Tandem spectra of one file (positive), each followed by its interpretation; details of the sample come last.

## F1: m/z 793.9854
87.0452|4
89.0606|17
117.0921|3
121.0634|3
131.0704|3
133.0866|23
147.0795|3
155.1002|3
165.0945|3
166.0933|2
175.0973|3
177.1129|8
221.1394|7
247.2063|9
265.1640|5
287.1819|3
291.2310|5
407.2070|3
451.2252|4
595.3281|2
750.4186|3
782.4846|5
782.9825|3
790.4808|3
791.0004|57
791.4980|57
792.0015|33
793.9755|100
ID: Low-mass fragments fit 133.0866 C6H13O3+, 117.0921 C6H13O2+, 89.0606 C4H9O2+, 87.0452 C4H7O2+. Possible markers: 133.0866 (polyethylene glycol unit), 89.0606 (polyethylene glycol unit). Elutes at 6.3 min.

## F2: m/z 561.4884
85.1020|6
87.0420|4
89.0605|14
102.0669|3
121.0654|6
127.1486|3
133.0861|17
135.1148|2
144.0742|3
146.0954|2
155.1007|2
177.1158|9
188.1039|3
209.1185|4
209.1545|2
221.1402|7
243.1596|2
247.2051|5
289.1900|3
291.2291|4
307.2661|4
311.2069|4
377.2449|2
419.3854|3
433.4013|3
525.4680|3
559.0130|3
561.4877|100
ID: Ion formula probably C36H65O4+. Elutes at 6.3 min.

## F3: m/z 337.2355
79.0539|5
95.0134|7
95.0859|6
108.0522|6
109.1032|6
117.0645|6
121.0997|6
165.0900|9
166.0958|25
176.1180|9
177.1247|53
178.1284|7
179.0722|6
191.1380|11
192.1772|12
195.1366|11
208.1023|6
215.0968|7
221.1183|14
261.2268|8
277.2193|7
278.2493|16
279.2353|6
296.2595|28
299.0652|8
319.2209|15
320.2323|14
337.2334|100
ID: Low-mass fragments fit 95.0859 C7H11+, 95.0134 C5H3O2+, 79.0539 C6H7+. Elutes at 6.4 min.

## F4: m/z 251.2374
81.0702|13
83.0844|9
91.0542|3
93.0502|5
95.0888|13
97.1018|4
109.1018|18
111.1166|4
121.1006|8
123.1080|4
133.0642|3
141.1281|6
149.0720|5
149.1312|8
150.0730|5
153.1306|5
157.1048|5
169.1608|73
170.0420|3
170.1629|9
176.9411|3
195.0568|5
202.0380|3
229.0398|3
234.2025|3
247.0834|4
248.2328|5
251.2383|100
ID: Likely formula C17H30O ([M+H]+, ion C17H31O+). Elutes at 6.4 min.

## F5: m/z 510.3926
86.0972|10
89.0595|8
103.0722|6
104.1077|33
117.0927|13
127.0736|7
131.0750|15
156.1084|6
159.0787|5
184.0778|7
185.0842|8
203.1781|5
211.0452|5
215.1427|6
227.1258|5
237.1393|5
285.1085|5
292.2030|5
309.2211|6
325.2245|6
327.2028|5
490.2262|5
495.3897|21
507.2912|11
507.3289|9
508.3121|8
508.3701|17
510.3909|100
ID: Ion formula probably C26H57NO6P+. Elutes at 6.7 min.

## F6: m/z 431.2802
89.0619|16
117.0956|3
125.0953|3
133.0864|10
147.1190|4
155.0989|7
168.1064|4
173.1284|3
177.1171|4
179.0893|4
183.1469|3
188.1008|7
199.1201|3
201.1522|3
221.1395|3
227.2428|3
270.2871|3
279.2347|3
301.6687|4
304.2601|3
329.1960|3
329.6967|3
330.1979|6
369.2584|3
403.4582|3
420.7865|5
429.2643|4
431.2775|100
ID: Low-mass fragments fit 133.0864 C6H13O3+. Possible markers: 133.0864 (polyethylene glycol unit). Elutes at 6.9 min.

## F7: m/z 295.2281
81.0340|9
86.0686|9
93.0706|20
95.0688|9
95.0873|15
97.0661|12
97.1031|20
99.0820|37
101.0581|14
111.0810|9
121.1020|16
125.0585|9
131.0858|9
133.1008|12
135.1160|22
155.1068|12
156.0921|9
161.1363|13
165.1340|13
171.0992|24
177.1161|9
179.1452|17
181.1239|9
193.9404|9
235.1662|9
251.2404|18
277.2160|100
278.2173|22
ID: Low-mass fragments fit 133.1008 C10H13+, 121.1020 C9H13+, 111.0810 C7H11O+, 93.0706 C7H9+, 81.0340 C5H5O+. Elutes at 7.1 min.

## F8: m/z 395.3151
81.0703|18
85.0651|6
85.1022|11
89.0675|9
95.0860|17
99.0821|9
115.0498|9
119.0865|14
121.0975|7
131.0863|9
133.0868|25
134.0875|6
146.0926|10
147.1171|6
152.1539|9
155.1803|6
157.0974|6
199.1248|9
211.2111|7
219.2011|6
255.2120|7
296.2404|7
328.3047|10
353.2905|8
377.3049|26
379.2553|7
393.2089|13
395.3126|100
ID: Ranked ion formulas (unconfirmed): C24H43O4+ (43% of fragment height). If right, neutral C24H42O4, [M+H]+. Assuming C24H43O4+: peaks explained: 377.3049 C24H41O3+, 155.1803 C11H23+, 147.1171 C11H15+, 131.0863 C10H11+, 119.0865 C9H11+, 95.0860 C7H11+, 85.1022 C6H13+, 85.0651 C5H9O+, 81.0703 C6H9+. Losses from the precursor: H2O to 377.3049. Elutes at 7.2 min.

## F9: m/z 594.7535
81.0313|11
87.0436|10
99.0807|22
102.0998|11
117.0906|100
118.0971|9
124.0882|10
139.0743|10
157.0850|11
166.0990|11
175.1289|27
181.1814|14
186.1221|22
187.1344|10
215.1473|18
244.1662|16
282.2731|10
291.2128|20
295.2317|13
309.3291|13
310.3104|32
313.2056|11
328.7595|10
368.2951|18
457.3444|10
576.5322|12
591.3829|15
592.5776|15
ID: Low-mass fragments fit 118.0971 C4H12N3O+, 87.0436 C4H7O2+. Elutes at 9.1 min.

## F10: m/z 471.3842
80.9581|4
98.9870|5
110.1081|4
137.1388|4
149.0997|3
153.0083|3
165.0905|24 [C10H13O2+]
166.0917|7
172.0881|8
172.1257|3
174.0936|4
205.1263|10
207.1030|100 [C12H15O3+]
208.1062|20
219.1035|4
219.1368|4
221.1190|7 [C13H17O3+]
226.8641|4
247.1340|36 [C15H19O3+]
248.1266|6
249.2546|6
267.1670|3
284.8177|6
357.1906|4
375.3003|4
464.1459|4
469.3667|4
471.3854|40 [C31H51O3+ (precursor)]
ID: Likely formula C31H50O3 ([M+H]+, ion C31H51O3+). (p = 0.85). Elutes at 9.2 min.
Structure candidates for C31H50O3 [M+H]+, most likely first: C=C(C)CCCC(C)CCCC(C)CCCC1(C)CCc2c(C)c(OC(C)=O)c(C)c(C)c2O1 (30%) | CC(=O)Oc1c(C)c(C)c2c(c1C)CCC(C)(CCCC(C)CCCC(C)CCC=C(C)C)O2 (8%) | CC(=O)Oc1c(C)c(C)c2c(c1C)C=CC(C)(CCCC(C)CCCC(C)CCCC(C)C)O2 (in silico) (3%) | none of these (59%)

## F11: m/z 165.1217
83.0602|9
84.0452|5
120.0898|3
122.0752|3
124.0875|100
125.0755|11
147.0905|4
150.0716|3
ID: Likely formula C9H13N3 ([M+H]+, ion C9H14N3+). The selected precursor is its M+1 isotope peak. (p = 0.77). Elutes at 9.5 min.

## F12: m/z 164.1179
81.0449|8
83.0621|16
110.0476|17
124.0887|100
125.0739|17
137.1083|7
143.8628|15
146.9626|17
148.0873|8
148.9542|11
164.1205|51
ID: Low-mass fragments fit 137.1083 C8H13N2+, 81.0449 C4H5N2+. Elutes at 9.6 min.

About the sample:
Organism or sample type: Homo sapiens
MS platform: maXis
Study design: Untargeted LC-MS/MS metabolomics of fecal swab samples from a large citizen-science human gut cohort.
Material: feces
Clinical group: unhealthy (not otherwise specified)
Extract: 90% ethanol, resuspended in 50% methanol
Project: AmericanGut3K dataset
Accession: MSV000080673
